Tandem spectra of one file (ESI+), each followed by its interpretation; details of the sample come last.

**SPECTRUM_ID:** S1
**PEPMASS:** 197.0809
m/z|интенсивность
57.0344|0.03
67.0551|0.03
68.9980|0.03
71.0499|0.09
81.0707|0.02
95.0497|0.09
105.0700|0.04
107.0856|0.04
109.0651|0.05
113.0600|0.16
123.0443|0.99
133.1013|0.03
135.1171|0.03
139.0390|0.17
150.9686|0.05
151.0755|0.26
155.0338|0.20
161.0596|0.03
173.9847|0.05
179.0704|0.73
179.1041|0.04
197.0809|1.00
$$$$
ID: [M+H]+ of C10H12O4; a weak lead is 1-(2,4,6-trihydroxyphenyl)butan-1-one, CCCC(=O)c1c(O)cc(O)cc1O or something close to it. (p = 0.51). CE 27.5.
Peaks:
71.0499 C4H7O+ loss of C6H6O3
95.0497 C6H7O+ loss of C4H6O3
107.0856 C8H11+ loss of C2H2O4
109.0651 C7H9O+ loss of C3H4O3
113.0600 C6H9O2+ loss of C4H4O2
123.0443 C7H7O2+ loss of C3H6O2
139.0390 C7H7O3+ loss of C3H6O
151.0755 C9H11O2+ loss of CH2O2
155.0338 C7H7O4+ loss of C3H6
179.0704 C10H11O3+ loss of H2O
197.0809 C10H13O4+ (precursor)
Structure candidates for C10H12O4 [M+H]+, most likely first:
1-(2,4,6-trihydroxyphenyl)butan-1-one, CCCC(=O)c1c(O)cc(O)cc1O, p=0.40
2',4',5'-Trihydroxybutyrophenone, CCCC(=O)c1cc(O)c(O)cc1O, p=0.04
none of these, p=0.56

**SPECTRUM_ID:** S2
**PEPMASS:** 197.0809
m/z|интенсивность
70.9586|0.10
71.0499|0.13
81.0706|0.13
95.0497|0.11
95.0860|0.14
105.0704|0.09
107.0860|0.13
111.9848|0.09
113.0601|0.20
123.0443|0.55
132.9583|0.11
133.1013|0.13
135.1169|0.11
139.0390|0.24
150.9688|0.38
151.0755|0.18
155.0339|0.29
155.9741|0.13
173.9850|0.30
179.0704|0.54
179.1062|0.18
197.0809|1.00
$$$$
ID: [M+H]+ of C10H12O4; a weak lead is 1-(2,4,6-trihydroxyphenyl)butan-1-one, CCCC(=O)c1c(O)cc(O)cc1O or something close to it. (p = 0.50). CE 27.5.
Peaks:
71.0499 C4H7O+ loss of C6H6O3
81.0706 C6H9+ loss of C4H4O4
95.0497 C6H7O+ loss of C4H6O3
95.0860 C7H11+ loss of C3H2O4
105.0704 C8H9+ loss of C2H4O4
107.0860 C8H11+ loss of C2H2O4
113.0601 C6H9O2+ loss of C4H4O2
123.0443 C7H7O2+ loss of C3H6O2
139.0390 C7H7O3+ loss of C3H6O
151.0755 C9H11O2+ loss of CH2O2
155.0339 C7H7O4+ loss of C3H6
179.0704 C10H11O3+ loss of H2O
197.0809 C10H13O4+ (precursor)
Structure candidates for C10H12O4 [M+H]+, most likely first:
1-(2,4,6-trihydroxyphenyl)butan-1-one, CCCC(=O)c1c(O)cc(O)cc1O, p=0.40
2',4',5'-Trihydroxybutyrophenone, CCCC(=O)c1cc(O)c(O)cc1O, p=0.04
none of these, p=0.56

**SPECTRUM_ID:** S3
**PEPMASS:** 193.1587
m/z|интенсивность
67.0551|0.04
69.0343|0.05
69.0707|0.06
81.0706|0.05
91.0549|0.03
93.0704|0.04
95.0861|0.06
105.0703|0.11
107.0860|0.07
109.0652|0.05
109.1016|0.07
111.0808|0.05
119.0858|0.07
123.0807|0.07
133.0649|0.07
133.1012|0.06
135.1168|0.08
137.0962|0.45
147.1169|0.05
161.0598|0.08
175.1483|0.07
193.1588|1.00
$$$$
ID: Likely formula C13H20O ([M+H]+, ion C13H21O+). (p = 0.74). CE 27.5.
Peaks:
67.0551 C5H7+ loss of C8H14O
69.0343 C4H5O+ loss of C9H16
69.0707 C5H9+ loss of C8H12O
81.0706 C6H9+ loss of C7H12O
91.0549 C7H7+ loss of C6H14O
93.0704 C7H9+ loss of C6H12O
95.0861 C7H11+ loss of C6H10O
105.0703 C8H9+ loss of C5H12O
107.0860 C8H11+ loss of C5H10O
109.0652 C7H9O+ loss of C6H12
109.1016 C8H13+ loss of C5H8O
111.0808 C7H11O+ loss of C6H10
119.0858 C9H11+ loss of C4H10O
123.0807 C8H11O+ loss of C5H10
133.1012 C10H13+ loss of C3H8O
135.1168 C10H15+ loss of C3H6O
137.0962 C9H13O+ loss of C4H8
147.1169 C11H15+ loss of C2H6O
175.1483 C13H19+ loss of H2O
193.1588 C13H21O+ (precursor)
Structure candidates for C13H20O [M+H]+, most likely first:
Ionone, CC(=O)C=CC1C(C)=CCCC1(C)C, p=0.42
3,5,5-trimethyl-6-(2-methylprop-1-enyl)cyclohex-3-en-1-one, CC(C)=CC1C(=O)CC(C)=CC1(C)C, p=0.04
none of these, p=0.54

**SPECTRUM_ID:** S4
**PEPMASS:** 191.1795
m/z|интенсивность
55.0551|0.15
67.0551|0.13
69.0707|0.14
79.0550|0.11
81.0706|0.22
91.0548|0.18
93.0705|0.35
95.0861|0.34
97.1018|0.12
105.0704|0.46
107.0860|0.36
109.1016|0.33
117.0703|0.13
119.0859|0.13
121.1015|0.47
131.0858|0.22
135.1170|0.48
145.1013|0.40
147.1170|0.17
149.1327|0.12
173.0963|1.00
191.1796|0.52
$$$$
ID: The ion is C14H23+. (p = 0.97). CE 27.5.
Peaks:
55.0551 C4H7+ loss of C10H16
67.0551 C5H7+ loss of C9H16
69.0707 C5H9+ loss of C9H14
79.0550 C6H7+ loss of C8H16
81.0706 C6H9+ loss of C8H14
91.0548 C7H7+ loss of C7H16
93.0705 C7H9+ loss of C7H14
95.0861 C7H11+ loss of C7H12
97.1018 C7H13+ loss of C7H10
105.0704 C8H9+ loss of C6H14
107.0860 C8H11+ loss of C6H12
109.1016 C8H13+ loss of C6H10
119.0859 C9H11+ loss of C5H12
121.1015 C9H13+ loss of C5H10
135.1170 C10H15+ loss of C4H8
147.1170 C11H15+ loss of C3H8
149.1327 C11H17+ loss of C3H6
191.1796 C14H23+ (precursor)

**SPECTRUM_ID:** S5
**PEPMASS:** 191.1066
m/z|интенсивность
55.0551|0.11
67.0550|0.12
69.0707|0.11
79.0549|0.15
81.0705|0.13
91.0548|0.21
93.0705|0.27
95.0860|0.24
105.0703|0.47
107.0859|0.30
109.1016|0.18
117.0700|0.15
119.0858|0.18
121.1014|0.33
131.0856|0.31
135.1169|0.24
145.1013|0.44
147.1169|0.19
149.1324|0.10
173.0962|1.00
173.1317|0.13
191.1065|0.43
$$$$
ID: [M+H]+ of C12H14O2, probably CCC=Cc1oc(O)c2c1CCC=C2. (p = 0.71). CE 27.5.
Peaks:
55.0551 C4H7+ loss of C8H8O2
67.0550 C5H7+ loss of C7H8O2
69.0707 C5H9+ loss of C7H6O2
79.0549 C6H7+ loss of C6H8O2
81.0705 C6H9+ loss of C6H6O2
91.0548 C7H7+ loss of C5H8O2
93.0705 C7H9+ loss of C5H6O2
95.0860 C7H11+ loss of C5H4O2
105.0703 C8H9+ loss of C4H6O2
107.0859 C8H11+ loss of C4H4O2
109.1016 C8H13+ loss of C4H2O2
117.0700 C9H9+ loss of C3H6O2
119.0858 C9H11+ loss of C3H4O2
121.1014 C9H13+ loss of C3H2O2
131.0856 C10H11+ loss of C2H4O2
135.1169 C10H15+ loss of C2O2
145.1013 C11H13+ loss of CH2O2
147.1169 C11H15+ loss of CO2
173.0962 C12H13O+ loss of H2O
191.1065 C12H15O2+ (precursor)
Structure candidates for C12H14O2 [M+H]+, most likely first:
CCC=Cc1oc(O)c2c1CCC=C2, p=0.71
none of these, p=0.29

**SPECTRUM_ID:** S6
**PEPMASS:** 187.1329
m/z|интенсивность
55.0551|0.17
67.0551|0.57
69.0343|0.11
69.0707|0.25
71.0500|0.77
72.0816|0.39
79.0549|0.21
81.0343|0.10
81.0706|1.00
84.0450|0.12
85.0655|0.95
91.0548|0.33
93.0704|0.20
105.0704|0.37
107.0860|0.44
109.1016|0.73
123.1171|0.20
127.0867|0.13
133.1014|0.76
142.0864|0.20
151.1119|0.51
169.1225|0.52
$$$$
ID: Likely formula C10H18O3 ([M+H]+, ion C10H19O3+). (p = 0.82). CE 27.5.
Peaks:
55.0551 C4H7+ loss of C6H12O3
67.0551 C5H7+ loss of C5H12O3
69.0343 C4H5O+ loss of C6H14O2
69.0707 C5H9+ loss of C5H10O3
71.0500 C4H7O+ loss of C6H12O2
79.0549 C6H7+ loss of C4H12O3
81.0343 C5H5O+ loss of C5H14O2
81.0706 C6H9+ loss of C4H10O3
85.0655 C5H9O+ loss of C5H10O2
91.0548 C7H7+ loss of C3H12O3
93.0704 C7H9+ loss of C3H10O3
105.0704 C8H9+ loss of C2H10O3
107.0860 C8H11+ loss of C2H8O3
109.1016 C8H13+ loss of C2H6O3
123.1171 C9H15+ loss of CH2O2 + H2O
133.1014 C10H13+ loss of 3 H2O
151.1119 C10H15O+ loss of 2 H2O
169.1225 C10H17O2+ loss of H2O

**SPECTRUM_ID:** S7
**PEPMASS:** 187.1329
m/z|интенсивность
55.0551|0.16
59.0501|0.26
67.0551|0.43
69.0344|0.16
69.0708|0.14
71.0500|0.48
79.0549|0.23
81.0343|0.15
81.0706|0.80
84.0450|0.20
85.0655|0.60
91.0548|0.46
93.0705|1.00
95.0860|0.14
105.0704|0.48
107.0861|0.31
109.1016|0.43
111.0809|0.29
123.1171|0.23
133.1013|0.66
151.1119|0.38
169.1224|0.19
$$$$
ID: Likely formula C10H18O3 ([M+H]+, ion C10H19O3+). (p = 0.81). CE 27.5.
Peaks:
55.0551 C4H7+ loss of C6H12O3
59.0501 C3H7O+ loss of C7H12O2
67.0551 C5H7+ loss of C5H12O3
69.0344 C4H5O+ loss of C6H14O2
69.0708 C5H9+ loss of C5H10O3
71.0500 C4H7O+ loss of C6H12O2
79.0549 C6H7+ loss of C4H12O3
81.0343 C5H5O+ loss of C5H14O2
81.0706 C6H9+ loss of C4H10O3
85.0655 C5H9O+ loss of C5H10O2
91.0548 C7H7+ loss of C3H12O3
93.0705 C7H9+ loss of C3H10O3
95.0860 C7H11+ loss of C3H8O3
105.0704 C8H9+ loss of C2H10O3
107.0861 C8H11+ loss of C2H8O3
109.1016 C8H13+ loss of C2H6O3
111.0809 C7H11O+ loss of C3H8O2
123.1171 C9H15+ loss of CH2O2 + H2O
133.1013 C10H13+ loss of 3 H2O
151.1119 C10H15O+ loss of 2 H2O
169.1224 C10H17O2+ loss of H2O

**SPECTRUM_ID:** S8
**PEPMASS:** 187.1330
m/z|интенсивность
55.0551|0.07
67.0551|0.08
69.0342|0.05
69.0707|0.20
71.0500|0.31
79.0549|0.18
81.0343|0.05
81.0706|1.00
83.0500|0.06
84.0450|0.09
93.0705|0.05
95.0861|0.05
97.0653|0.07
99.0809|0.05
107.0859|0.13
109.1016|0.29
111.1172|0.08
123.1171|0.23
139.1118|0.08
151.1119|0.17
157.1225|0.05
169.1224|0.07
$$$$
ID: Likely formula C10H18O3 ([M+H]+, ion C10H19O3+). (p = 0.81). CE 27.5.
Peaks:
55.0551 C4H7+ loss of C6H12O3
67.0551 C5H7+ loss of C5H12O3
69.0342 C4H5O+ loss of C6H14O2
69.0707 C5H9+ loss of C5H10O3
71.0500 C4H7O+ loss of C6H12O2
79.0549 C6H7+ loss of C4H12O3
81.0343 C5H5O+ loss of C5H14O2
81.0706 C6H9+ loss of C4H10O3
83.0500 C5H7O+ loss of C5H12O2
93.0705 C7H9+ loss of C3H10O3
95.0861 C7H11+ loss of C3H8O3
97.0653 C6H9O+ loss of C4H10O2
99.0809 C6H11O+ loss of C4H8O2
107.0859 C8H11+ loss of C2H8O3
109.1016 C8H13+ loss of C2H6O3
111.1172 C8H15+ loss of C2H4O3
123.1171 C9H15+ loss of CH2O2 + H2O
139.1118 C9H15O+ loss of CH4O2
151.1119 C10H15O+ loss of 2 H2O
157.1225 C9H17O2+ loss of CH2O
169.1224 C10H17O2+ loss of H2O

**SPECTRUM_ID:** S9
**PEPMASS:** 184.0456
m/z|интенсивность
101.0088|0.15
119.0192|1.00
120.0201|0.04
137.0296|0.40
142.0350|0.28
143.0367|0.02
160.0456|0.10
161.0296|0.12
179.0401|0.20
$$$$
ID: Probably not a sample metabolite as such: magnesium adduct ion, MgC6H10NO4+. (p = 0.63). CE 27.5.

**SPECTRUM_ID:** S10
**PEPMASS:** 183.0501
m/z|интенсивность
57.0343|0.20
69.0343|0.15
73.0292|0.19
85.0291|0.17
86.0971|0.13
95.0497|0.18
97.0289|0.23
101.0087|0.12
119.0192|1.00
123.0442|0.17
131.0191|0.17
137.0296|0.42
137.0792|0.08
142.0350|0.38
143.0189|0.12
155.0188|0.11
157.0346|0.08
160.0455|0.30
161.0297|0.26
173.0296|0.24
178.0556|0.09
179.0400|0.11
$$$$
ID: Mass differences fit C2H4 to 155.0188. Fragments with one fitting formula: 85.0291 C4H5O2+. CE 27.5.

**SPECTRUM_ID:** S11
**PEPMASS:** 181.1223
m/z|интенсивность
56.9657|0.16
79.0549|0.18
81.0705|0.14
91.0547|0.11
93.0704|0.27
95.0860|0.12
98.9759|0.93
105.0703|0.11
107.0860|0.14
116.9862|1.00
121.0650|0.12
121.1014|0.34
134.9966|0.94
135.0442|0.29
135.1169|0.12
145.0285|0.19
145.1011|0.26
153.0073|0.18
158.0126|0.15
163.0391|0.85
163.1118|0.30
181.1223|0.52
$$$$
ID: Mass differences fit H2O to 163.1118, 2 H2O to 145.1011, CH2O2 to 135.1169, C2H4O2 to 121.1014. Fragments with one fitting formula: 163.1118 C11H15O+, 135.1169 C10H15+, 121.1014 C9H13+, 121.0650 C8H9O+, 107.0860 C8H11+, 105.0703 C8H9+, 95.0860 C7H11+, 93.0704 C7H9+, 91.0547 C7H7+, 81.0705 C6H9+, 79.0549 C6H7+. CE 27.5.

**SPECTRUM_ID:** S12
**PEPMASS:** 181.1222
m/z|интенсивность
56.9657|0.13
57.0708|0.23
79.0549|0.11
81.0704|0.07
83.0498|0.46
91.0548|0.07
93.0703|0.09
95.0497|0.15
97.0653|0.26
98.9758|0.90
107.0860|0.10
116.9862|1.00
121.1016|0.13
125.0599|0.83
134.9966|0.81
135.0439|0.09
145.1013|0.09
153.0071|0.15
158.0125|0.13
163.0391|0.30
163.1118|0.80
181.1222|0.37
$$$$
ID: Likely formula C11H16O2 ([M+H]+, ion C11H17O2+). CE 27.5.

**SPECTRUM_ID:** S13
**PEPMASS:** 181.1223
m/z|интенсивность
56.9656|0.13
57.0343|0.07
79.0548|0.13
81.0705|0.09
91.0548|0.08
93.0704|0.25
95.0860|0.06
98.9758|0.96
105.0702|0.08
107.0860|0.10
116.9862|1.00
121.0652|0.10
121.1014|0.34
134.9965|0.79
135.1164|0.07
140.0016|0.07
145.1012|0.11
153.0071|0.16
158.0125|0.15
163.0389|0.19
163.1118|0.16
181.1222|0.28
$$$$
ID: Likely formula C11H16O2 ([M+H]+, ion C11H17O2+). Some main peaks are unassigned, so the spectrum may be mixed. CE 27.5.

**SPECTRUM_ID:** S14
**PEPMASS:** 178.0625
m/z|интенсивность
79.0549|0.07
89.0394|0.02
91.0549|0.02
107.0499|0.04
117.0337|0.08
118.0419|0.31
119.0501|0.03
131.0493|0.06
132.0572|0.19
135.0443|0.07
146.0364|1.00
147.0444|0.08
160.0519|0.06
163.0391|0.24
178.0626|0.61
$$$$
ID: Probably not a sample metabolite as such: calcium adduct ion, CaC4H14N2O3+. (p = 0.66). CE 27.5.

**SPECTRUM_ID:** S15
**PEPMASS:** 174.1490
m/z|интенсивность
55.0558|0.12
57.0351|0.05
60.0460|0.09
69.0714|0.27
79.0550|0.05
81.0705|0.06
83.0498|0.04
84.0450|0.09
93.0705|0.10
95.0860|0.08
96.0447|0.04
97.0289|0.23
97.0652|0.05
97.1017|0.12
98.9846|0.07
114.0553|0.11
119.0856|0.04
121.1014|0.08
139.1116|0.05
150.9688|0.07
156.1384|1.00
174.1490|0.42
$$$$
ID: Likely formula C9H19NO2 ([M+H]+, ion C9H20NO2+). (p = 0.81). CE 27.5.
Peaks:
79.0550 C6H7+ loss of C3H13NO2
81.0705 C6H9+ loss of C3H11NO2
84.0450 C4H6NO+ loss of C5H14O
93.0705 C7H9+ loss of C2H11NO2
95.0860 C7H11+ loss of C2H9NO2
97.0652 C6H9O+ loss of C3H11NO
97.1017 C7H13+ loss of C2H7NO2
121.1014 C9H13+ loss of 2 H2O + NH3
139.1116 C9H15O+ loss of H2O + NH3
156.1384 C9H18NO+ loss of H2O
174.1490 C9H20NO2+ (precursor)
Structure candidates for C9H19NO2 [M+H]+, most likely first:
3-hydroxynonanamide, CCCCCCC(O)CC(N)=O, p=0.20
9-aminononanoic acid, NCCCCCCCCC(=O)O, p=0.06
2-hydroxynonanamide, CCCCCCCC(O)C(N)=O (in silico), p=0.03
none of these, p=0.71

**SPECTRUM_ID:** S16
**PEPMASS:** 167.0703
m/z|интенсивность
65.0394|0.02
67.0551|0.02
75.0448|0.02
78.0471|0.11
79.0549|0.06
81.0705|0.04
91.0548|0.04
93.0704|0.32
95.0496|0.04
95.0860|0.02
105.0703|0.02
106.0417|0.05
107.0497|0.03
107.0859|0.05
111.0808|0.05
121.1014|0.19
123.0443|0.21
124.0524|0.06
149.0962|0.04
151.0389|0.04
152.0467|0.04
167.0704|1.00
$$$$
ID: Likely formula C9H10O3 ([M+H]+, ion C9H11O3+). (p = 0.72). CE 27.5.
Peaks:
65.0394 C5H5+ loss of C4H6O3
67.0551 C5H7+ loss of C4H4O3
75.0448 C3H7O2+ loss of C6H4O
78.0471 C6H6+•
79.0549 C6H7+ loss of C3H4O3
81.0705 C6H9+ loss of C3H2O3
91.0548 C7H7+ loss of C2H4O3
93.0704 C7H9+ loss of C2H2O3
95.0496 C6H7O+ loss of C3H4O2
95.0860 C7H11+ loss of C2O3
105.0703 C8H9+ loss of CH2O3
106.0417 C7H6O+•
107.0497 C7H7O+ loss of C2H4O2
111.0808 C7H11O+ loss of C2O2
123.0443 C7H7O2+ loss of C2H4O
124.0524 C7H8O2+•
151.0389 C8H7O3+ loss of CH4
152.0467 C8H8O3+•
167.0704 C9H11O3+ (precursor)
Structure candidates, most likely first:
3,4-Dimethoxybenzaldehyde, COc1ccc(C=O)cc1OC as [M+H]+, p=0.08
COc1cc(CO)cc(OC)c1O as [M+H-H2O]+, p=0.05
none of these, p=0.87

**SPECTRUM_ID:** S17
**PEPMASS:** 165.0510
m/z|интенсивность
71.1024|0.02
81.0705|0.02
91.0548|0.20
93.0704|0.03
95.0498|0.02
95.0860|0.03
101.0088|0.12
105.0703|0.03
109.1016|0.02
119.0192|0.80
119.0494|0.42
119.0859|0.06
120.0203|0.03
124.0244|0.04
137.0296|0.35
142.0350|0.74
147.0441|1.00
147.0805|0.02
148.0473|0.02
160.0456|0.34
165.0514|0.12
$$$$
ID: Unknown. CE 27.5.

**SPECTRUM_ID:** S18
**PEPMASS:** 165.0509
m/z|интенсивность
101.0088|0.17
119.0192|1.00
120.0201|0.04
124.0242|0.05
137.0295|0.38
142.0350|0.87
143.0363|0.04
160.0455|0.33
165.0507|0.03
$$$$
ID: Probably not a sample metabolite as such: magnesium adduct ion, MgC6H9N2O2+. (p = 0.76). CE 27.5.

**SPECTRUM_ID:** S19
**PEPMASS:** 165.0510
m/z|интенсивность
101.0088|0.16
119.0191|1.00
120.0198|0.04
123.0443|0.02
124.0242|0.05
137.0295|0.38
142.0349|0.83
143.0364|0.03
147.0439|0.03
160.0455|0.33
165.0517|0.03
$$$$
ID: Probably not a sample metabolite as such: magnesium adduct ion, MgC6H9N2O2+. (p = 0.76). CE 27.5.

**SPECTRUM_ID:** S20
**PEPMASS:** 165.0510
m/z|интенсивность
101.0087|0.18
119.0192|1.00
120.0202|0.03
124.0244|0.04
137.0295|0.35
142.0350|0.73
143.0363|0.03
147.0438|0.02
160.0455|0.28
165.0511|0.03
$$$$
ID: Probably not a sample metabolite as such: magnesium adduct ion, MgC6H9N2O2+. (p = 0.76). CE 27.5.

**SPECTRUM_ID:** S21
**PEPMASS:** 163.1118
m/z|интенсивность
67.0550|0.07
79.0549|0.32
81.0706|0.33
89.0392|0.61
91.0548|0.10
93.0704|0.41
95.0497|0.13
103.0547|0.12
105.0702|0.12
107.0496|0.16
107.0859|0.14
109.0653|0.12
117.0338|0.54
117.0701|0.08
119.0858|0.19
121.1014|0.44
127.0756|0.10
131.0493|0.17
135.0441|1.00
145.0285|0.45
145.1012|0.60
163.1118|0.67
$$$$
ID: The ion is C11H15O+. (p = 1.00). CE 27.5.
Peaks:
67.0550 C5H7+ loss of C6H8O
79.0549 C6H7+ loss of C5H8O
81.0706 C6H9+ loss of C5H6O
89.0392 C7H5+ loss of C4H10O
91.0548 C7H7+ loss of C4H8O
93.0704 C7H9+ loss of C4H6O
95.0497 C6H7O+ loss of C5H8
103.0547 C8H7+ loss of C3H8O
105.0702 C8H9+ loss of C3H6O
107.0496 C7H7O+ loss of C4H8
107.0859 C8H11+ loss of C3H4O
109.0653 C7H9O+ loss of C4H6
117.0701 C9H9+ loss of C2H6O
119.0858 C9H11+ loss of C2H4O
121.1014 C9H13+ loss of C2H2O
145.1012 C11H13+ loss of H2O
163.1118 C11H15O+ (precursor)

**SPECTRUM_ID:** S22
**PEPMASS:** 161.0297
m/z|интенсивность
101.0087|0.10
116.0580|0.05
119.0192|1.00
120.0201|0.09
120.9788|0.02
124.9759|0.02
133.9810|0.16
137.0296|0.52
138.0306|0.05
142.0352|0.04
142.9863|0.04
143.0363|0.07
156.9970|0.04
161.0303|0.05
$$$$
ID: Probably not a sample metabolite as such: magnesium adduct ion, MgC4H9O5+. (p = 0.83). CE 27.5.

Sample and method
Species named by the depositors: Solidago canadensis
Instrument: Q Exactive
Title: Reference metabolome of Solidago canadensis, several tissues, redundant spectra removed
